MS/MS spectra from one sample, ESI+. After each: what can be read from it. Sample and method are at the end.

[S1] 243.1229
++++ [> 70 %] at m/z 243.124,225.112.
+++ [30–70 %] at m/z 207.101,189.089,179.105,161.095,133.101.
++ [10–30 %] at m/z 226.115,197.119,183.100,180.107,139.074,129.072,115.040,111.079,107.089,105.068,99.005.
Neutral losses: 2 H2O to 207.101, C2H4O2 to 183.100, CH2O2 + H2O to 179.105, C5H8O4 to 111.079. Formula candidates: C12H19O5+ 0.90; C13H15N4O+ 0.09. The first would be C12H18O5 as [M+H]+. Under C12H19O5+: fragments: 225.112 C12H17O4+, 207.101 C12H15O3+, 183.100 C10H15O3+, 179.105 C11H15O2+, 161.095 C11H13O+, 139.074 C8H11O2+, 133.101 C10H13+, 111.079 C7H11O+. Retention time: 3.6 min.

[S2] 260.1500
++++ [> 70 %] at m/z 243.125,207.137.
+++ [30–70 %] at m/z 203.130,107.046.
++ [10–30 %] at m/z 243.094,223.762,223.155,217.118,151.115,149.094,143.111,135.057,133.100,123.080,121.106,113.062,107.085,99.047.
Tentative composition C12H22NO5+. A better scan would help confirm this. Much of the strong signal is not assigned to this ion. Retention time: 3.6 min.

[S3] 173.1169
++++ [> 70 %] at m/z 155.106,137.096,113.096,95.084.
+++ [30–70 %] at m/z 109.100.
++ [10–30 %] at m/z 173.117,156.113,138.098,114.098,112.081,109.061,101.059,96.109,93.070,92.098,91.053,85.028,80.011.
Likely formula C9H16O3 ([M+H]+, ion C9H17O3+). Retention time: 3.6 min.
Peak assignments: 85.028 C4H5O2+ (C5H12O lost); 93.070 C7H9+ (C2H8O3 lost); 101.059 C5H9O2+ (C4H8O lost); 109.100 C8H13+ (CH2O2 + H2O lost); 113.096 C7H13O+ (C2H4O2 lost); 137.096 C9H13O+ (2 H2O lost); 155.106 C9H15O2+ (H2O lost); 173.117 C9H17O3+ precursor

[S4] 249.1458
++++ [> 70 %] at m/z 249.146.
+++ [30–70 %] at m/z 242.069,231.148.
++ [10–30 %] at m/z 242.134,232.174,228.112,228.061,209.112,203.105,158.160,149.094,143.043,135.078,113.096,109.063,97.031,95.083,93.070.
Tentative composition C13H22NaO3+. Retention time: 3.6 min.

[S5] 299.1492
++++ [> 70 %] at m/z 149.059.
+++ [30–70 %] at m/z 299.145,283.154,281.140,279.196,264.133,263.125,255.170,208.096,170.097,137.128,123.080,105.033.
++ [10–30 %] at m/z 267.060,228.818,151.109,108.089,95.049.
Tentative composition C15H23O6+. Another ion of the same compound would help confirm this. Much of the strong signal is not assigned to this ion. Retention time: 3.7 min.

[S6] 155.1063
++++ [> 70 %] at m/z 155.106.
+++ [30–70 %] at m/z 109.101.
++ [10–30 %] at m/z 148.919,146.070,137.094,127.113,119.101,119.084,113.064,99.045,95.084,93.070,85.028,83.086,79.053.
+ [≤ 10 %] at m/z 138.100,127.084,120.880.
The ion is C9H15O2+. Retention time: 3.7 min.

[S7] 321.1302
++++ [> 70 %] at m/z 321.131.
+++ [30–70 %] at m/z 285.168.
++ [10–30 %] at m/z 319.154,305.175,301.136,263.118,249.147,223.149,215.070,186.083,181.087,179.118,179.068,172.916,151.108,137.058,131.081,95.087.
Tentative composition C15H22NaO6+. A better scan would help confirm this. Retention time: 3.7 min.

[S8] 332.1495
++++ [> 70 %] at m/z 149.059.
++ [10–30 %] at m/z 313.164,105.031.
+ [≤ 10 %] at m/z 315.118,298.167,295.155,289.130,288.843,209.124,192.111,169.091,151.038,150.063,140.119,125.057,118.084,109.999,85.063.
Tentative composition C18H22NO5+. A better scan would help confirm this. Retention time: 3.7 min.
Peak assignments: 149.059 C9H9O2+

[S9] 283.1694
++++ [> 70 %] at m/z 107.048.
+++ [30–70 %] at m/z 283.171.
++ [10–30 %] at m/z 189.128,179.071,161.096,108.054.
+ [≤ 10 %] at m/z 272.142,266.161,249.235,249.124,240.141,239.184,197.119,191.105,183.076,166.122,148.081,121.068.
Formula candidates: C19H23O2+ 0.30. Retention time: 3.7 min.

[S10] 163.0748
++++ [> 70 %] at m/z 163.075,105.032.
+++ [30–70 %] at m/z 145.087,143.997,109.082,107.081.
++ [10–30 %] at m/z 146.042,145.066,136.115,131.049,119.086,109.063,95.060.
The ion is C10H11O2+. A better scan would help confirm this. Much of the strong signal is not assigned to this ion. Retention time: 3.8 min.

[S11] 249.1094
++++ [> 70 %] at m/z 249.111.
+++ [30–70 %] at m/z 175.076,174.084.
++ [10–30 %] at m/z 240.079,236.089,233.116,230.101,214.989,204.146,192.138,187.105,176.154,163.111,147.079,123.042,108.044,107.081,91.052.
Small ions: 107.081 C3H11N2O2+. Retention time: 3.8 min.

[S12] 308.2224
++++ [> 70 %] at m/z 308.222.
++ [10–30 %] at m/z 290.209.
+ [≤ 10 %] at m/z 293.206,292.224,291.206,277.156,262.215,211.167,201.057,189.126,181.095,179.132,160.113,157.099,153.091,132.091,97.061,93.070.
Likely formula C18H29NO3 ([M+H]+, ion C18H30NO3+). Retention time: 3.8 min.

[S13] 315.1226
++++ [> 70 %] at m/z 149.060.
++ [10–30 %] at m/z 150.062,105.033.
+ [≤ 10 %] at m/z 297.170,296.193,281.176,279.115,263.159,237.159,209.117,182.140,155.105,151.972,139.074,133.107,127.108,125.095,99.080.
Likely formula C18H18O5 ([M+H]+, ion C18H19O5+). A better scan would help confirm this. Retention time: 3.9 min.
Peak assignments: 105.033 C7H5O+; 149.060 C9H9O2+
Candidates for C18H18O5 [M+H]+, with the chance of each: Diethylene glycol dibenzoate, O=C(OCCOCCOC(=O)c1ccccc1)c1ccccc1 (0.17); not listed (0.83)

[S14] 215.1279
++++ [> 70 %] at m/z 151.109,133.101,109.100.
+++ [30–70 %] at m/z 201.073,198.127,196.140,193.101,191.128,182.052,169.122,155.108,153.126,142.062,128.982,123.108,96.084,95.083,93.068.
Neutral losses: CH2O2 to 169.122. Retention time: 3.9 min.

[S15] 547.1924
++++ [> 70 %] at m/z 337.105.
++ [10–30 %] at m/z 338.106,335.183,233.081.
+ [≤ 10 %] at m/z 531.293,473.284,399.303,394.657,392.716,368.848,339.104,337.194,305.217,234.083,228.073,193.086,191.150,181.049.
Formula candidates: C26H31N2O11+ 0.10. Retention time: 3.9 min.

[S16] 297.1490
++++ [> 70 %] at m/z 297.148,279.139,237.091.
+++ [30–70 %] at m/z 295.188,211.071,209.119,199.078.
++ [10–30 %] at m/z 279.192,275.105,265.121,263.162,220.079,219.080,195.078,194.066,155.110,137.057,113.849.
Tentative composition C19H21O3+. Much of the strong signal is not assigned to this ion. Retention time: 3.9 min.

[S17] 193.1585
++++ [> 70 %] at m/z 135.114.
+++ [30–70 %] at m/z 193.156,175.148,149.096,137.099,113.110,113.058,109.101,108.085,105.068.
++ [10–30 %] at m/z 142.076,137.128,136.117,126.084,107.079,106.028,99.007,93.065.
Tentative composition C13H21O+. Much of the strong signal is not assigned to this ion. Retention time: 3.9 min.

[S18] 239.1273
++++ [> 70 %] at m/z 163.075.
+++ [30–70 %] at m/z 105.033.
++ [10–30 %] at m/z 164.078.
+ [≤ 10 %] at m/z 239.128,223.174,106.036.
Likely formula C13H18O4 ([M+H]+, ion C13H19O4+). A better scan would help confirm this. Retention time: 4.0 min.
Peak assignments: 105.033 C7H5O+; 163.075 C10H11O2+ (C3H8O2 lost); 239.128 C13H19O4+ precursor
Candidates for C13H18O4 [M+H]+, with the chance of each: 1-(2-hydroxypropoxy)propan-2-yl benzoate, CC(O)COCC(C)OC(=O)c1ccccc1 (0.17); 1-(1-hydroxypropan-2-yloxy)propan-2-yl benzoate, CC(CO)OCC(C)OC(=O)c1ccccc1 (0.08); 2-(2-hydroxypropoxy)propyl benzoate, CC(O)COC(C)COC(=O)c1ccccc1 (0.08); 3-(3-hydroxypropoxy)propyl benzoate, O=C(OCCCOCCCO)c1ccccc1 (0.05); 2-(1-hydroxypropan-2-yloxy)propyl benzoate, CC(CO)OC(C)COC(=O)c1ccccc1 (0.04); not listed (0.58)

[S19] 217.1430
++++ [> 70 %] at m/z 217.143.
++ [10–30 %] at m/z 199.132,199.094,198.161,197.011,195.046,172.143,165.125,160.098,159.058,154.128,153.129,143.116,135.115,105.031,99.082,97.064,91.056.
Tentative composition C11H21O4+. Much of the strong signal is not assigned to this ion. Retention time: 4.0 min.

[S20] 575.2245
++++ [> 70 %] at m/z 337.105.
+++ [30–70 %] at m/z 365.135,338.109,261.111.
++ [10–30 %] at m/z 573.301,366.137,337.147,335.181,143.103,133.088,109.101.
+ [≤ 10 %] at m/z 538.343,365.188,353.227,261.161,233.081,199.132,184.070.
Likely formula C31H36O9 ([M+Na]+, ion C31H36NaO9+). A better scan would help confirm this. Retention time: 4.0 min.
Peak assignments: 109.101 C8H13+; 199.132 C11H19O3+; 261.111 C15H17O4+; 335.181 C17H28NaO5+

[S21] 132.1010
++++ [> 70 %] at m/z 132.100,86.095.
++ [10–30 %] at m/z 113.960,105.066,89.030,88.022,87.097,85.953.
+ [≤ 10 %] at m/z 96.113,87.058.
Neutral losses: CH2O2 to 86.095. Small ions: 86.095 C5H12N+. Possible markers: 86.095 (leucine or isoleucine immonium). Retention time: 4.0 min.

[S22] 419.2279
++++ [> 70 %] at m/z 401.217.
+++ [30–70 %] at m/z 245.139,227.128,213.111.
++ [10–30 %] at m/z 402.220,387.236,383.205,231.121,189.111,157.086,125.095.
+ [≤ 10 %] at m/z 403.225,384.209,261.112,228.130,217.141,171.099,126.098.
Tentative composition C20H35O9+. Retention time: 4.2 min.
Peak assignments: 125.095 C8H13O+; 157.086 C8H13O3+; 189.111 C9H17O4+; 213.111 C11H17O4+; 217.141 C11H21O4+; 227.128 C12H19O4+; 231.121 C11H19O5+; 245.139 C12H21O5+; 383.205 C20H31O7+ (2 H2O lost); 401.217 C20H33O8+ (H2O lost)

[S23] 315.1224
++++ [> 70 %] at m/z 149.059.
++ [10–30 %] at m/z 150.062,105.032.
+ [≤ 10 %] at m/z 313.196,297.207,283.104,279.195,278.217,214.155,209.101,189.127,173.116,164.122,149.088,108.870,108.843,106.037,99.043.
Tentatively Diethylene glycol dibenzoate, O=C(OCCOCCOC(=O)c1ccccc1)c1ccccc1 or a related isomer (C18H18O5, [M+H]+). A better scan would help confirm this. Retention time: 4.2 min.
Peak assignments: 149.059 C9H9O2+
Candidates for C18H18O5 [M+H]+, with the chance of each: Diethylene glycol dibenzoate, O=C(OCCOCCOC(=O)c1ccccc1)c1ccccc1 (0.39); not listed (0.61)

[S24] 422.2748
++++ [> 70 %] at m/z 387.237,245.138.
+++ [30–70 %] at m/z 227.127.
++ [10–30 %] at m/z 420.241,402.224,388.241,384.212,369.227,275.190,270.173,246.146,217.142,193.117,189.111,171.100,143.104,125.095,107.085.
Tentative composition C20H40NO8+. Retention time: 4.2 min.
Peak assignments: 107.085 C8H11+; 125.095 C8H13O+; 171.100 C9H15O3+; 189.111 C9H17O4+; 217.142 C11H21O4+; 227.127 C12H19O4+; 245.138 C12H21O5+; 369.227 C20H33O6+ (2 H2O + NH3 lost); 387.237 C20H35O7+ (H2O + NH3 lost)

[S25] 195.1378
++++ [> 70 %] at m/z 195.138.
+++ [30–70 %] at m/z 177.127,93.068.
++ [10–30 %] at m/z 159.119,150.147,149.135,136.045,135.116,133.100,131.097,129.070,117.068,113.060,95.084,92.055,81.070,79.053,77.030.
The ion is C12H19O2+. Retention time: 4.3 min.

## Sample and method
Sample origin: Homo sapiens
Instrument: maXis
Preparation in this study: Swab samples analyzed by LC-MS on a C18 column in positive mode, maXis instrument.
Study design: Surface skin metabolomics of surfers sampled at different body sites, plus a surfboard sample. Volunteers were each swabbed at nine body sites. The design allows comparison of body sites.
Material: skin swab, hand
Method: C18 column, positive mode, maXis
Project: Surferbiome London
